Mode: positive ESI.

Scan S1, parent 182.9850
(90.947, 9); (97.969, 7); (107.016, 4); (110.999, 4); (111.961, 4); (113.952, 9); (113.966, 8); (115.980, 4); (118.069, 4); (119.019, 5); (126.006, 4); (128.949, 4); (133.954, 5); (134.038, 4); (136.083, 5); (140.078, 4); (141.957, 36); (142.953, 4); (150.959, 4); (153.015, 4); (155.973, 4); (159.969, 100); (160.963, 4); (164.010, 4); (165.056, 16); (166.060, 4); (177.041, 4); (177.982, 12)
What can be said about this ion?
Reads as inorganic or metal-containing ion. A better scan would help confirm this. Estimated probability 0.78. tR 24 s.

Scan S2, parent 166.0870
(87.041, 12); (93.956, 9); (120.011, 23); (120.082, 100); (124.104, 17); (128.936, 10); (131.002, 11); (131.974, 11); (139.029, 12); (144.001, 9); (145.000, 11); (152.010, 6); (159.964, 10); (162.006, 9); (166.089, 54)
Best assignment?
Mass differences fit CH2O2 to 120.082. Candidate ion formulas, none certain: C9H12NO2+ (19% of fragment height). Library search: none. tR 46 s.

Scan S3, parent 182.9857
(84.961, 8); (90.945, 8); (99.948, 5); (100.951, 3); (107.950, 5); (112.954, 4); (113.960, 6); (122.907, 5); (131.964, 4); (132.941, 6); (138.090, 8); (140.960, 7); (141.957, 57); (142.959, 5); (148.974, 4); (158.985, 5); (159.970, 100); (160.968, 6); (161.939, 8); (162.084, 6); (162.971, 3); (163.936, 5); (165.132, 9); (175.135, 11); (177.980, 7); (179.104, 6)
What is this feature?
Reads as inorganic or metal-containing ion. Estimated probability 0.80. tR 54 s.

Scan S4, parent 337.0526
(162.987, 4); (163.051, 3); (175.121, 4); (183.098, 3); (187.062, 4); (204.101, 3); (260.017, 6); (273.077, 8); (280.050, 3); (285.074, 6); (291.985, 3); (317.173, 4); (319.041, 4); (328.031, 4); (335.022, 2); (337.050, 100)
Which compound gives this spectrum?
Composition C13H14NaO9+; not identified further. This ion alone may not settle the call. tR 70 s.

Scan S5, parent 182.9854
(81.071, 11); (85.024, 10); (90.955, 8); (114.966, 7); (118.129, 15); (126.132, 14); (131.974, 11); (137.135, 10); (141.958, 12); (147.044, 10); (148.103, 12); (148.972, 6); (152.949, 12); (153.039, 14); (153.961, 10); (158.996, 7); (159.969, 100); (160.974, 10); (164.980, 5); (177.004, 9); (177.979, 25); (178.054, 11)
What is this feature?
Reads as inorganic or metal-containing ion. A better scan would help confirm this. Estimated probability 0.78. tR 87 s.

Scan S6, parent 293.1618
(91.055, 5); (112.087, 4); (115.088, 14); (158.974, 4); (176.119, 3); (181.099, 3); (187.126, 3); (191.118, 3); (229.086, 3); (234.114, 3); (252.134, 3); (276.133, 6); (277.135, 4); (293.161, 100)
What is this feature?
Likely formula C14H20N4O3 ([M+H]+, ion C14H21N4O3+). A better scan would help confirm this. Estimated probability 0.87. tR 89 s.
Fragment ions: 91.055 C7H7+ | 112.087 C5H10N3+ | 191.118 C11H15N2O+ | 234.114 C13H16NO3+ (loss of CH5N3) | 252.134 C12H18N3O3+ (loss of C2H3N) | 276.133 C14H18N3O3+ (loss of NH3) | 293.161 C14H21N4O3+ precursor

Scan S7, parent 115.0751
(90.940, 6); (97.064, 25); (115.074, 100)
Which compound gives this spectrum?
Composition C6H11O2+; not identified further. A better scan would help confirm this. Estimated probability 0.97. tR 91 s.
Fragment ions: 97.064 C6H9O+ (loss of H2O) | 115.074 C6H11O2+ precursor

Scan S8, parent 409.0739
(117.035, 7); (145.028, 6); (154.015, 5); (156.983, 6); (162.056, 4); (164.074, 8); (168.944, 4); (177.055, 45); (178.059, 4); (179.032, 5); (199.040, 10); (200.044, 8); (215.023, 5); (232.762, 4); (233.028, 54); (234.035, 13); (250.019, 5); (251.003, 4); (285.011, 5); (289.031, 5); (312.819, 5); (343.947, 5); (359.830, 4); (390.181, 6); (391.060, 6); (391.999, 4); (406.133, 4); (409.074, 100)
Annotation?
Likely formula C16H18O11 ([M+Na]+, ion C16H18NaO11+). Estimated probability 0.83. tR 92 s.
Possible structures for C16H18O11 [M+Na]+ (probability): O-Feruloylgalactaric acid, COc1cc(C=CC(=O)OC(C(=O)O)C(O)C(O)C(O)C(=O)O)ccc1O 0.15 | none of these 0.85
Fragment ions: 145.028 C9H5O2+ | 177.055 C10H9O3+ | 199.040 C12H7O3+ | 251.003 C7H7O10+ | 391.060 C16H16NaO10+ (loss of H2O) | 409.074 C16H18NaO11+ precursor

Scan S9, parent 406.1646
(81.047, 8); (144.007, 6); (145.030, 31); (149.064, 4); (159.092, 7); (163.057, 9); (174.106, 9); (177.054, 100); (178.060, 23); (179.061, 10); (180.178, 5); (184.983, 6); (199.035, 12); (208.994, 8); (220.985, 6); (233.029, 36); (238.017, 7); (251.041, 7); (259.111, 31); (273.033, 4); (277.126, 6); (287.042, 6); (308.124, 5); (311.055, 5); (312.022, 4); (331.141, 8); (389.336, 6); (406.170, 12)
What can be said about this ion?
Best ion formula, uncertain: C24H24NO5+. A better scan would help confirm this. Estimated probability 0.82. tR 101 s.
Fragment ions: 177.054 C10H9O3+ | 259.111 C19H15O+

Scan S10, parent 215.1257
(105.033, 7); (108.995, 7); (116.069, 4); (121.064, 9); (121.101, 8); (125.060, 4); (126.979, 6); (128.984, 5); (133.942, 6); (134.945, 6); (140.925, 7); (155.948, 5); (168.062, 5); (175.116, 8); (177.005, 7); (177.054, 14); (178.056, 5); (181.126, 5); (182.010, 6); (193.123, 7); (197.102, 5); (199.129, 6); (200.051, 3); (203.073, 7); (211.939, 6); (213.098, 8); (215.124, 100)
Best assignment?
Composition C9H20NaO4+; not identified further. This ion alone may not settle the call. tR 105 s.

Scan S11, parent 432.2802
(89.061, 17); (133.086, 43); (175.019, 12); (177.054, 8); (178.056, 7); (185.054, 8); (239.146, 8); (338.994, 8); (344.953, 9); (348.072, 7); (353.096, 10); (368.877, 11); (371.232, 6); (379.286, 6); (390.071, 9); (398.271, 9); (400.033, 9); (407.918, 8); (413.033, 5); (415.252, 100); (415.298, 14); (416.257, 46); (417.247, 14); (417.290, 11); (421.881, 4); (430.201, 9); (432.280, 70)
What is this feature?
[M+NH4]+ of C18H38O10, probably Nonaethylene glycol, OCCOCCOCCOCCOCCOCCOCCOCCOCCO. A better scan would help confirm this. Estimated probability 0.81. tR 118 s.
Possible structures for C18H38O10 [M+NH4]+ (probability): Nonaethylene glycol, OCCOCCOCCOCCOCCOCCOCCOCCOCCO 0.81 | none of these 0.19
Fragment ions: 89.061 C4H9O2+ | 133.086 C6H13O3+ | 177.054 C10H9O3+ | 415.252 C18H39O10+ (loss of NH3) | 432.280 C18H42NO10+ precursor

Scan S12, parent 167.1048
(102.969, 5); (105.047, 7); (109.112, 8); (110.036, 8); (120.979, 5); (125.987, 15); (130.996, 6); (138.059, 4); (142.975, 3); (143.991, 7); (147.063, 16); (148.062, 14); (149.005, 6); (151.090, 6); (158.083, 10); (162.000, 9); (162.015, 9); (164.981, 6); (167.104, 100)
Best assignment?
Best ion formula, uncertain: C8H16NaO2+. This ion alone may not settle the call. tR 134 s.

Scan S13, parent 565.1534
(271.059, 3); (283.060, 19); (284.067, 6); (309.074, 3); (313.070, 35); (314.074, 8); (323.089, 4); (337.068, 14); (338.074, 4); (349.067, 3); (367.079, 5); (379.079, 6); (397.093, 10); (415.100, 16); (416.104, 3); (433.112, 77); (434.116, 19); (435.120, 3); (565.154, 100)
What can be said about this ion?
[M+H]+ of C26H28O14; a weak lead is O=c1cc(-c2ccc(O)cc2)oc2c(C3OC(CO)C(O)C(O)C3OC3OC(CO)C(O)C3O)c(O)cc(O)c12 or something close to it. Estimated probability 0.52. tR 135 s.
Possible structures for C26H28O14 [M+H]+ (probability): Isovitexin 2''-O-arabinoside, O=c1cc(-c2ccc(O)cc2)oc2cc(O)c(C3OC(CO)C(O)C(O)C3OC3OCC(O)C(O)C3O)c(O)c12 0.10 | O=c1cc(-c2ccc(O)cc2)oc2c(C3OC(CO)C(O)C(O)C3OC3OCC(O)C(O)C3O)c(O)cc(O)c12 0.06 | O=c1cc(-c2ccc(O)cc2)oc2c(C3OC(CO)C(O)C(O)C3OC3OC(CO)C(O)C3O)c(O)cc(O)c12 0.04 | none of these 0.80
Fragment ions: 271.059 C15H11O5+ | 283.060 C16H11O5+ | 313.070 C17H13O6+ | 323.089 C19H15O5+ | 337.068 C19H13O6+ | 367.079 C20H15O7+ | 415.100 C21H19O9+ | 433.112 C21H21O10+ | 565.154 C26H29O14+ precursor

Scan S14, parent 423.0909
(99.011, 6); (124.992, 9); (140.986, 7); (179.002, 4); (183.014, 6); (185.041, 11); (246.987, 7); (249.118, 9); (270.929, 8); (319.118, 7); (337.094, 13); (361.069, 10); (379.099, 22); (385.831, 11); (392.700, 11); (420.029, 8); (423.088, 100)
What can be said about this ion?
Best ion formula, uncertain: C17H20NaO11+. A better scan would help confirm this. tR 148 s.

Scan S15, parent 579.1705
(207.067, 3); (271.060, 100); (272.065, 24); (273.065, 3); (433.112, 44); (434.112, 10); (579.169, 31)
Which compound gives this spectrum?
[M+H]+ of C27H30O14; a weak lead is Rhoifolin, CC1OC(OC2C(Oc3cc(O)c4c(=O)cc(-c5ccc(O)cc5)oc4c3)OC(CO)C(O)C2O)C(O)C(O)C1O or something close to it. A better scan would help confirm this. Estimated probability 0.55. tR 159 s.
Possible structures for C27H30O14 [M+H]+ (probability): Rhoifolin, CC1OC(OC2C(Oc3cc(O)c4c(=O)cc(-c5ccc(O)cc5)oc4c3)OC(CO)C(O)C2O)C(O)C(O)C1O 0.12 | CC1OC(OC2C(Oc3c(O)cc4oc(-c5ccccc5)cc(=O)c4c3O)OC(CO)C(O)C2O)C(O)C(O)C1O 0.04 | Isorhoifolin, CC1OC(OCC2OC(Oc3cc(O)c4c(=O)cc(-c5ccc(O)cc5)oc4c3)C(O)C(O)C2O)C(O)C(O)C1O 0.03 | none of these 0.81
Fragment ions: 271.060 C15H11O5+ | 433.112 C21H21O10+ | 579.169 C27H31O14+ precursor

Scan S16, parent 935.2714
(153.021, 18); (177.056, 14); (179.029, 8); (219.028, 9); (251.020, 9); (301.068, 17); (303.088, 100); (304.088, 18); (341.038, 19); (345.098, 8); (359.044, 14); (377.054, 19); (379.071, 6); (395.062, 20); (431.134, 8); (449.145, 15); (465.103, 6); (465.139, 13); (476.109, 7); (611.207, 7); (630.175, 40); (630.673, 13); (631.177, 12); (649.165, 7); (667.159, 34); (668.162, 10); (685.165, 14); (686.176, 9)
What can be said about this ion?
Likely formula C39H50O26 ([M+H]+, ion C39H51O26+). Estimated probability 0.72. tR 166 s.
Fragment ions: 177.056 C10H9O3+ | 219.028 C11H7O5+ | 301.068 C16H13O6+ | 303.088 C16H15O6+ | 345.098 C18H17O7+ | 359.044 C10H15O14+ | 377.054 C10H17O15+ | 611.207 C32H35O12+ | 667.159 C22H35O23+

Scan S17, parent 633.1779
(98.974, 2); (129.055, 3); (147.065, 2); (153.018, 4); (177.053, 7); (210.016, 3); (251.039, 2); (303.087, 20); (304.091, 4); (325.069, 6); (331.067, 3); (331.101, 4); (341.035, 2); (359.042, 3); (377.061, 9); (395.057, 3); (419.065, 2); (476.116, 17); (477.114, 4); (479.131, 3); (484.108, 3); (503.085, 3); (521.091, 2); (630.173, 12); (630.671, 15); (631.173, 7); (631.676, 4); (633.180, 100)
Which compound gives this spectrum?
Likely COc1cc(C2CC(=O)c3c(O)cc(OC4OC(CO)C(O)C(O)C4OC4OC(C)C(O)C(O)C4O)cc3O2)ccc1O or a close isomer (C28H34O15, [M+Na]+). Estimated probability 0.80. tR 166 s.
Possible structures for C28H34O15 [M+Na]+ (probability): Hesperidin, COc1ccc(C2CC(=O)c3c(O)cc(OC4OC(COC5OC(C)C(O)C(O)C5O)C(O)C(O)C4O)cc3O2)cc1O 0.30 | Neohesperidin, COc1ccc(C2CC(=O)c3c(O)cc(OC4OC(CO)C(O)C(O)C4OC4OC(C)C(O)C(O)C4O)cc3O2)cc1O 0.09 | Clematin, COc1cc(C2CC(=O)c3c(O)cc(OC4OC(COC5OC(C)C(O)C(O)C5O)C(O)C(O)C4O)cc3O2)ccc1O 0.07 | COc1cc(C2CC(=O)c3c(O)cc(OC4OC(CO)C(O)C(O)C4OC4OC(C)C(O)C(O)C4O)cc3O2)ccc1O 0.05 | COc1ccc(C=CC(=O)c2c(O)cc(OC3OC(CO)C(O)C(O)C3OC3OC(C)C(O)C(O)C3O)cc2O)cc1O 0.04 | none of these 0.45
Fragment ions: 129.055 C6H9O3+ | 147.065 C6H11O4+ | 153.018 C7H5O4+ | 303.087 C16H15O6+ | 331.067 C13H15O10+ | 377.061 C19H14NaO7+ | 477.114 C26H21O9+ | 633.180 C28H34NaO15+ precursor

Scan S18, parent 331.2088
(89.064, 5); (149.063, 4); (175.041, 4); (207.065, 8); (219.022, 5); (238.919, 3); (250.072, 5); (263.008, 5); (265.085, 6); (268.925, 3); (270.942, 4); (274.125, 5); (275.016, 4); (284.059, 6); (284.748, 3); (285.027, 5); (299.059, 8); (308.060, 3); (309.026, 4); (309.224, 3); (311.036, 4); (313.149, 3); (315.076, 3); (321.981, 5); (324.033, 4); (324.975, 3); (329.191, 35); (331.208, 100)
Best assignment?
Best ion formula, uncertain: C15H32NaO6+. This ion alone may not settle the call. tR 182 s.

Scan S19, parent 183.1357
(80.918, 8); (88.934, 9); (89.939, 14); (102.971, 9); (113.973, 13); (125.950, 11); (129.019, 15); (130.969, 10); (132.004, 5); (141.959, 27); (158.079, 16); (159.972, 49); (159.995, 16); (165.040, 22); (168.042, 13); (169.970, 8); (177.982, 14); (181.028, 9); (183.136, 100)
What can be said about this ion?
Best ion formula, uncertain: C9H20NaO2+. This ion alone may not settle the call. Much of the strong signal is not assigned to this ion. tR 199 s.

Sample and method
Species: Citrus sinensis
Instrument: maXis 4G
This injection: extract: ethanol (100%); material: leaf
Title: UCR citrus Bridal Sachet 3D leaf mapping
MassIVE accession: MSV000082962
